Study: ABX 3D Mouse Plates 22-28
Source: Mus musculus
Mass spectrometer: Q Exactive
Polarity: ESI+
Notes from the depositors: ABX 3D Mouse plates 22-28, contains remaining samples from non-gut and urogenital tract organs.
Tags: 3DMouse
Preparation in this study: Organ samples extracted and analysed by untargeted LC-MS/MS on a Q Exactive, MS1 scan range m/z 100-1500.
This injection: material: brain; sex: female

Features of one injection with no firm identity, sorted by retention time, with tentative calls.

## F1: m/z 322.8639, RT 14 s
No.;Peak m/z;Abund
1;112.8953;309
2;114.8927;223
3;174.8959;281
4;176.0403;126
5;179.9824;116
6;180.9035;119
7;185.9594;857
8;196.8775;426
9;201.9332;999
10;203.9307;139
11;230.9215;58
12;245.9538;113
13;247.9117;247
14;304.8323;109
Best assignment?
Likely inorganic or metal-containing ion. Confidence 0.65.

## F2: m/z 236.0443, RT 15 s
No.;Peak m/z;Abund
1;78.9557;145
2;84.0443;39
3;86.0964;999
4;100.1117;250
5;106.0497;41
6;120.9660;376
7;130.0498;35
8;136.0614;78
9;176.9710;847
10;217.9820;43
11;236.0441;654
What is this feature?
Tentative composition C6H16KNO4P+. This ion alone may not settle the call. Confidence 0.88.
Peak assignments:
236.0441 C6H16KNO4P+ precursor
176.9710 C3H7KO4P+ loss of C3H9N
100.1117 C6H14N+
86.0964 C5H12N+

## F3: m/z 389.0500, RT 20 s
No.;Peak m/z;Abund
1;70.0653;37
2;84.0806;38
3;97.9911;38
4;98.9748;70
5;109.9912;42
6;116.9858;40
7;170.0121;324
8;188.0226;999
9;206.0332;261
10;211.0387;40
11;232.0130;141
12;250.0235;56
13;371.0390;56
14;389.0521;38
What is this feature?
Tentative formulas, best first: C16H13ClF3N2O4+, score 0.15.

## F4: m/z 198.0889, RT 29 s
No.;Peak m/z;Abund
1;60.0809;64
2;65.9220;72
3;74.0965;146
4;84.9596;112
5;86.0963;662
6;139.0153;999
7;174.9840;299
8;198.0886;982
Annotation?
Ion formula C6H17NO4P+; adduct and structure open. Confidence 1.00.
Candidates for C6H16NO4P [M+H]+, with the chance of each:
2-[hydroxy(methoxy)phosphoryl]oxyethyl-trimethylazanium, COP(=O)([O-])OCC[N+](C)(C)C, p=0.30
not listed, p=0.70
Peak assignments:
198.0886 C6H17NO4P+ precursor
139.0153 C3H8O4P+ loss of C3H9N
86.0963 C5H12N+
74.0965 C4H12N+
60.0809 C3H10N+

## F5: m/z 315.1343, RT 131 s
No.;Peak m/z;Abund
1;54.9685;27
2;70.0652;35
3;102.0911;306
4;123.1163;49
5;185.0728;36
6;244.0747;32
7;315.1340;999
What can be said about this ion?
Tentative formulas, best first: C17H19N2O4+, score 0.11. Low-mass fragments fit 123.1163 C9H15+, 102.0911 C5H12NO+, 70.0652 C4H8N+.

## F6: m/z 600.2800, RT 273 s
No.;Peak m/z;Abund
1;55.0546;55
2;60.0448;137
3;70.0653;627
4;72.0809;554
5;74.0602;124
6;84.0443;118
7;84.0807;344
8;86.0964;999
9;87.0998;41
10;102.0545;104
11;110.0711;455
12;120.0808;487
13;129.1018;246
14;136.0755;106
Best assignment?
Low-mass fragments fit 136.0755 C8H10NO+, 129.1018 C6H13N2O+, 120.0808 C8H10N+, 110.0711 C5H8N3+, 102.0545 C4H8NO2+, 86.0964 C5H12N+, 84.0807 C5H10N+, 84.0443 C4H6NO+, 74.0602 C3H8NO+, 72.0809 C4H10N+, 70.0653 C4H8N+, 60.0448 C2H6NO+, 55.0546 C4H7+. Commonly read as 120.0808 (phenylalanine immonium), 110.0711 (histidine immonium), 86.0964 (leucine or isoleucine immonium), though other structures fit.

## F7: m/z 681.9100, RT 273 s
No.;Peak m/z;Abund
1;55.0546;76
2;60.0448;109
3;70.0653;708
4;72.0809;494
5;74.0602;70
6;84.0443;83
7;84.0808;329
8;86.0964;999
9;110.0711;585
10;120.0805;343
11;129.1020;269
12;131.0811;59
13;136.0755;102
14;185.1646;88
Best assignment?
Low-mass fragments fit 136.0755 C8H10NO+, 131.0811 C5H11N2O2+, 129.1020 C6H13N2O+, 120.0805 C8H10N+, 110.0711 C5H8N3+, 86.0964 C5H12N+, 84.0808 C5H10N+, 84.0443 C4H6NO+, 74.0602 C3H8NO+, 72.0809 C4H10N+, 70.0653 C4H8N+, 60.0448 C2H6NO+, 55.0546 C4H7+. Commonly read as 120.0805 (phenylalanine immonium), 110.0711 (histidine immonium), 86.0964 (leucine or isoleucine immonium), though other structures fit.

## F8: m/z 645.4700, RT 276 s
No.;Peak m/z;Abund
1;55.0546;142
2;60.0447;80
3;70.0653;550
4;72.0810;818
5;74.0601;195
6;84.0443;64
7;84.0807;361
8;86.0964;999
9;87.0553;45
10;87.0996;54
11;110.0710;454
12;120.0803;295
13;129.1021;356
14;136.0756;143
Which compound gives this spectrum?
Low-mass fragments fit 136.0756 C8H10NO+, 129.1021 C6H13N2O+, 120.0803 C8H10N+, 110.0710 C5H8N3+, 86.0964 C5H12N+, 84.0807 C5H10N+, 84.0443 C4H6NO+, 74.0601 C3H8NO+, 72.0810 C4H10N+, 70.0653 C4H8N+, 60.0447 C2H6NO+, 55.0546 C4H7+. Commonly read as 120.0803 (phenylalanine immonium), 110.0710 (histidine immonium), 86.0964 (leucine or isoleucine immonium), though other structures fit.

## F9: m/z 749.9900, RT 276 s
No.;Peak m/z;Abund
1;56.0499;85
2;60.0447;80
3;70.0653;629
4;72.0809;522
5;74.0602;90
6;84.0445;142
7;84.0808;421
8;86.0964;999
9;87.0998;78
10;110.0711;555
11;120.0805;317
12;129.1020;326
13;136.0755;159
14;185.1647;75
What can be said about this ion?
Low-mass fragments fit 136.0755 C8H10NO+, 129.1020 C6H13N2O+, 120.0805 C8H10N+, 110.0711 C5H8N3+, 86.0964 C5H12N+, 84.0808 C5H10N+, 84.0445 C4H6NO+, 74.0602 C3H8NO+, 72.0809 C4H10N+, 70.0653 C4H8N+, 60.0447 C2H6NO+, 56.0499 C3H6N+. Commonly read as 136.0755 (tyrosine immonium), 120.0805 (phenylalanine immonium), 110.0711 (histidine immonium), though other structures fit.

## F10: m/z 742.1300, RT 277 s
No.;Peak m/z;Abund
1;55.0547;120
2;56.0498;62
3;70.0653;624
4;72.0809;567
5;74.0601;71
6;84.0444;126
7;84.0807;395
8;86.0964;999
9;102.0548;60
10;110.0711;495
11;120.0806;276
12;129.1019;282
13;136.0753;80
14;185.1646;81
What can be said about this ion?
Low-mass fragments fit 136.0753 C8H10NO+, 129.1019 C6H13N2O+, 120.0806 C8H10N+, 110.0711 C5H8N3+, 102.0548 C4H8NO2+, 86.0964 C5H12N+, 84.0807 C5H10N+, 84.0444 C4H6NO+, 74.0601 C3H8NO+, 72.0809 C4H10N+, 70.0653 C4H8N+, 56.0498 C3H6N+, 55.0547 C4H7+. Commonly read as 120.0806 (phenylalanine immonium), 110.0711 (histidine immonium), 86.0964 (leucine or isoleucine immonium), though other structures fit.

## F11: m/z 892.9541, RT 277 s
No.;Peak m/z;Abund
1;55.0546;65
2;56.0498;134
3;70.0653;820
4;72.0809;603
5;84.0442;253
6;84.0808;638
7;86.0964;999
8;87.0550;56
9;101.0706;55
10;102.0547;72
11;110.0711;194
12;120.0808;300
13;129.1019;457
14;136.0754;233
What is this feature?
Low-mass fragments fit 136.0754 C8H10NO+, 129.1019 C6H13N2O+, 120.0808 C8H10N+, 110.0711 C5H8N3+, 102.0547 C4H8NO2+, 101.0706 C4H9N2O+, 87.0550 C3H7N2O+, 86.0964 C5H12N+, 84.0808 C5H10N+, 84.0442 C4H6NO+, 72.0809 C4H10N+, 70.0653 C4H8N+, 56.0498 C3H6N+, 55.0546 C4H7+. Commonly read as 136.0754 (tyrosine immonium), 120.0808 (phenylalanine immonium), 110.0711 (histidine immonium), though other structures fit.

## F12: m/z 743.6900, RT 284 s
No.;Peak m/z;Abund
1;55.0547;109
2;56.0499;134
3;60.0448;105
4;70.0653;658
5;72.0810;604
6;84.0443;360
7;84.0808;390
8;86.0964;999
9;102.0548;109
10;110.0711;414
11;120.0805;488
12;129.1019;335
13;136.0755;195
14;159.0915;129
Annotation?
Low-mass fragments fit 159.0915 C10H11N2+, 136.0755 C8H10NO+, 129.1019 C6H13N2O+, 120.0805 C8H10N+, 110.0711 C5H8N3+, 102.0548 C4H8NO2+, 86.0964 C5H12N+, 84.0808 C5H10N+, 84.0443 C4H6NO+, 72.0810 C4H10N+, 70.0653 C4H8N+, 60.0448 C2H6NO+, 56.0499 C3H6N+, 55.0547 C4H7+. Commonly read as 136.0755 (tyrosine immonium), 120.0805 (phenylalanine immonium), 110.0711 (histidine immonium), though other structures fit.

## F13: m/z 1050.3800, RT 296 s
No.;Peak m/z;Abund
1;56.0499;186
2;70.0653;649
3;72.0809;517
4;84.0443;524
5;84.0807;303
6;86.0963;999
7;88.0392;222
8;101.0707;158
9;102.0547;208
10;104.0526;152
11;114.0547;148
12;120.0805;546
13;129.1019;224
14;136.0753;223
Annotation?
Low-mass fragments fit 136.0753 C8H10NO+, 129.1019 C6H13N2O+, 120.0805 C8H10N+, 114.0547 C5H8NO2+, 102.0547 C4H8NO2+, 101.0707 C4H9N2O+, 88.0392 C3H6NO2+, 86.0963 C5H12N+, 84.0807 C5H10N+, 84.0443 C4H6NO+, 72.0809 C4H10N+, 70.0653 C4H8N+, 56.0499 C3H6N+. Commonly read as 136.0753 (tyrosine immonium), 120.0805 (phenylalanine immonium), 86.0963 (leucine or isoleucine immonium), though other structures fit.

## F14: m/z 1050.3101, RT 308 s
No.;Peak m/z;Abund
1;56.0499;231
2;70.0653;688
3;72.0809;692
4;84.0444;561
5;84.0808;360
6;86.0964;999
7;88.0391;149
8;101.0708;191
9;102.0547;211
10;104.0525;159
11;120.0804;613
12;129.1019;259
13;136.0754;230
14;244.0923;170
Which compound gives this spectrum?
Low-mass fragments fit 136.0754 C8H10NO+, 129.1019 C6H13N2O+, 120.0804 C8H10N+, 102.0547 C4H8NO2+, 101.0708 C4H9N2O+, 88.0391 C3H6NO2+, 86.0964 C5H12N+, 84.0808 C5H10N+, 84.0444 C4H6NO+, 72.0809 C4H10N+, 70.0653 C4H8N+, 56.0499 C3H6N+. Commonly read as 136.0754 (tyrosine immonium), 120.0804 (phenylalanine immonium), 86.0964 (leucine or isoleucine immonium), though other structures fit.

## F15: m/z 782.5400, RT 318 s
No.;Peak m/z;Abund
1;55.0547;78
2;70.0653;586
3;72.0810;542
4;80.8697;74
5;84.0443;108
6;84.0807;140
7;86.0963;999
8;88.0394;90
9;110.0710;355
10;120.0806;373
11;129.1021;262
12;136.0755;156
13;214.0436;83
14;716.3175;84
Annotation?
Low-mass fragments fit 136.0755 C8H10NO+, 129.1021 C6H13N2O+, 120.0806 C8H10N+, 110.0710 C5H8N3+, 88.0394 C3H6NO2+, 86.0963 C5H12N+, 84.0807 C5H10N+, 84.0443 C4H6NO+, 72.0810 C4H10N+, 70.0653 C4H8N+, 55.0547 C4H7+. Commonly read as 136.0755 (tyrosine immonium), 120.0806 (phenylalanine immonium), 110.0710 (histidine immonium), though other structures fit.

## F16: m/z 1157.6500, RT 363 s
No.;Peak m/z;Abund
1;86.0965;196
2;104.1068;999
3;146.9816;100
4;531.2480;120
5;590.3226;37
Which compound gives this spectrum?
Tentative composition C60H100N2NaO14P2+. Confidence 0.82.
Peak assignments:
146.9816 C2H5NaO4P+
104.1068 C5H14NO+
86.0965 C5H12N+

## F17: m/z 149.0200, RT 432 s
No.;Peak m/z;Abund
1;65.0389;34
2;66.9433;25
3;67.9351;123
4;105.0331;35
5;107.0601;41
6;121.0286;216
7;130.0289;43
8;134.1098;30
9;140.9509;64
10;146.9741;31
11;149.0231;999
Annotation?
Tentative composition C8H5O3+.

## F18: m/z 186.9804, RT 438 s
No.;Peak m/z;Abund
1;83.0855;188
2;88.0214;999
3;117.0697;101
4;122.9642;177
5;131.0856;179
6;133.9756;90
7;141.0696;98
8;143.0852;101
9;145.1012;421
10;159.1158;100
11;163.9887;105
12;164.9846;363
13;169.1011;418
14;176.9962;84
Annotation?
Likely inorganic or metal-containing ion. A better scan would help confirm this. Confidence 0.78.

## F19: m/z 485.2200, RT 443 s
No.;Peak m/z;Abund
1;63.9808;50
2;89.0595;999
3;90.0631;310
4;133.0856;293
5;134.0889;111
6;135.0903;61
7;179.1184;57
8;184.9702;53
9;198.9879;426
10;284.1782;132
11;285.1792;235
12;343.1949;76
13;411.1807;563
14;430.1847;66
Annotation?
Low-mass fragments fit 133.0856 C6H13O3+, 89.0595 C4H9O2+. Commonly read as 133.0856 (polyethylene glycol unit), 89.0595 (polyethylene glycol unit), though other structures fit.

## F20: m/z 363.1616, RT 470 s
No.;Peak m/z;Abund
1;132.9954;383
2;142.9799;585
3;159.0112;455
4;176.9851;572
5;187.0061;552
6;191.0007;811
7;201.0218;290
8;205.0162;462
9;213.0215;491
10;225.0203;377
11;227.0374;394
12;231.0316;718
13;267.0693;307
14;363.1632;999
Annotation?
Tentative formulas, best first: C20H25ClFN2O+, score 0.22.

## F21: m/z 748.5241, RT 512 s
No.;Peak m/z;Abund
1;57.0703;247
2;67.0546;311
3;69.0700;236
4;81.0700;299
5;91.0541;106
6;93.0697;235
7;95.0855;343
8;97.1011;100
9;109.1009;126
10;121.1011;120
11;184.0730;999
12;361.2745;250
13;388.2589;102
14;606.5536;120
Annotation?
Tentative composition C43H75NO7P+. A better scan would help confirm this. Confidence 0.71.
Peak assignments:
388.2589 C20H39NO4P+
361.2745 C23H37O3+
184.0730 C5H15NO4P+
121.1011 C9H13+
109.1009 C8H13+
97.1011 C7H13+
95.0855 C7H11+
93.0697 C7H9+
91.0541 C7H7+
81.0700 C6H9+
69.0700 C5H9+
67.0546 C5H7+
57.0703 C4H9+

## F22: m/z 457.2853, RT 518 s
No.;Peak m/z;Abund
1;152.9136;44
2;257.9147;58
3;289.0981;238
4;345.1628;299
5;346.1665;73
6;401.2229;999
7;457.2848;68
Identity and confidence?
Likely formula C28H41O3P ([M+H]+, ion C28H42O3P+). Confidence 0.71.
Candidates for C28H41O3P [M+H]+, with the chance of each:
CC(C)(C)c1cc(C(C)(C)C)c2op(O)oc3c(C(C)(C)C)cc(C(C)(C)C)cc3c2c1, p=0.27
not listed, p=0.73
Peak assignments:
457.2848 C28H42O3P+ precursor
401.2229 C24H34O3P+ loss of C4H8
289.0981 C16H18O3P+

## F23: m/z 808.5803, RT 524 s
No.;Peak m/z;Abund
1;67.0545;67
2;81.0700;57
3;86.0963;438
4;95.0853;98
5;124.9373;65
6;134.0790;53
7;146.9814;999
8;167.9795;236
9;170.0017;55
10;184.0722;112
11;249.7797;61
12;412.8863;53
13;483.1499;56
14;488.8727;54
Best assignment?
Likely formula C44H84NO8P ([M+Na]+, ion C44H84NNaO8P+). Class: Glycerophospholipids. Confidence 0.80.
Peak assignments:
146.9814 C2H5NaO4P+
95.0853 C7H11+
86.0963 C5H12N+
81.0700 C6H9+
67.0545 C5H7+

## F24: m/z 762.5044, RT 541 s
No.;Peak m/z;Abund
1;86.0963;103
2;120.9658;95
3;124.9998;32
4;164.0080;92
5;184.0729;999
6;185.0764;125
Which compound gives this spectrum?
Tentative composition C41H74NNaO8P+. Class: Glycerophospholipids. Confidence 0.78.
Peak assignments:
164.0080 C2H8NNaO4P+
86.0963 C5H12N+

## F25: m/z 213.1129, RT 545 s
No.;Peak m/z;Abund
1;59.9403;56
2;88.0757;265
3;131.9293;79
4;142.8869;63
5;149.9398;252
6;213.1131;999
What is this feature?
Likely inorganic or metal-containing ion. A better scan would help confirm this. Confidence 0.78.

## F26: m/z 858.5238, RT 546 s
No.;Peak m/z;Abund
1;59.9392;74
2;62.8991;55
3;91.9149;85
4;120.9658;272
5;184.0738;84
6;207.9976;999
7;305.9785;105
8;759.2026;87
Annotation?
Likely formula C46H78NO10P ([M+Na]+, ion C46H78NNaO10P+). Confidence 0.80.
Peak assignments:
207.9976 C3H8NNaO6P+
